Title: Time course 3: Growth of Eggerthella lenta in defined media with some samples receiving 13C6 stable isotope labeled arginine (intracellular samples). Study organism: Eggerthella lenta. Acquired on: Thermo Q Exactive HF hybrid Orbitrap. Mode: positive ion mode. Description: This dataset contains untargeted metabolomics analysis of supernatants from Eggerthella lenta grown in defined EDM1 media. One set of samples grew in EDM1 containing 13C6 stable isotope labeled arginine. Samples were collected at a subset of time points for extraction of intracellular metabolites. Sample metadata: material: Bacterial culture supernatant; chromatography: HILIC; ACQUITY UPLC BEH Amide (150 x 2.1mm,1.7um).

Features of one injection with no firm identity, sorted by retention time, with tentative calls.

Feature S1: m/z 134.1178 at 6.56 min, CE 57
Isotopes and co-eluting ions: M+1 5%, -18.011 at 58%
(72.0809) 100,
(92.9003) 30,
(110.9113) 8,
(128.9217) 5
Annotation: Ion C6H16NO2+, likely [M+H]+ of C6H15NO2; structure open.

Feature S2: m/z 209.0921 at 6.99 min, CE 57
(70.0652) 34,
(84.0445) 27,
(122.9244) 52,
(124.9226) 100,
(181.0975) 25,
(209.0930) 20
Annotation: Tentative composition C10H13N2O3+. The call may need more than this one scan. Much of the strong signal is not assigned to this ion. The spectrum may be mixed.

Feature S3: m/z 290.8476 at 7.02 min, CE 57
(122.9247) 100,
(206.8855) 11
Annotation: Likely inorganic or metal-containing ion.

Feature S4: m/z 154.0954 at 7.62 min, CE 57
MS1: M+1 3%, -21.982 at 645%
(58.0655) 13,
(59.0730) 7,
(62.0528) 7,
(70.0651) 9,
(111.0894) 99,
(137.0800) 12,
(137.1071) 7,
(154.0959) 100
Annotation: Precursor loses HNCO to 111.0894. Tentatively N-carbamoylputrescine, NCCCCNC(N)=O (C5H13N3O, [M+Na]+). This ion alone may not settle the call.

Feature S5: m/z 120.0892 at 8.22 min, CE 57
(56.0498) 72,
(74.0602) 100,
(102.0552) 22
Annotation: Small ions: 74.0602 C3H8NO+. No confident formula. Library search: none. The spectrum may be mixed.

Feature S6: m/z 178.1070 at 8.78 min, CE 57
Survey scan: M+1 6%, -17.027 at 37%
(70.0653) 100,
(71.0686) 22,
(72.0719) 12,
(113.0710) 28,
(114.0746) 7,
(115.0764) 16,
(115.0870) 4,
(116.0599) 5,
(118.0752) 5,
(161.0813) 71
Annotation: Precursor loses NH3 to 161.0813. Fragment formulas: 161.0813 C7H13O4+, 115.0764 C6H11O2+, 70.0653 C4H8N+. Ion C7H16NO4+, likely [M+H]+ of C7H15NO4; structure open.

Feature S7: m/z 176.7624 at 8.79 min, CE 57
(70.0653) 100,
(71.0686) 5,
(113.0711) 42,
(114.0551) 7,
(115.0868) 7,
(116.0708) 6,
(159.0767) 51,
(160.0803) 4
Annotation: No confident formula. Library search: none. The spectrum may be mixed.

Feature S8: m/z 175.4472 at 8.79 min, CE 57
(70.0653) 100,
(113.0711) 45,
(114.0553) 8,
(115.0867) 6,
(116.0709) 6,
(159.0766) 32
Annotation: No confident formula. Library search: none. The spectrum may be mixed.

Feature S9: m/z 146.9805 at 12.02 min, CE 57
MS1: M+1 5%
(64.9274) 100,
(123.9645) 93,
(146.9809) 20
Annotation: Likely inorganic or metal-containing ion.
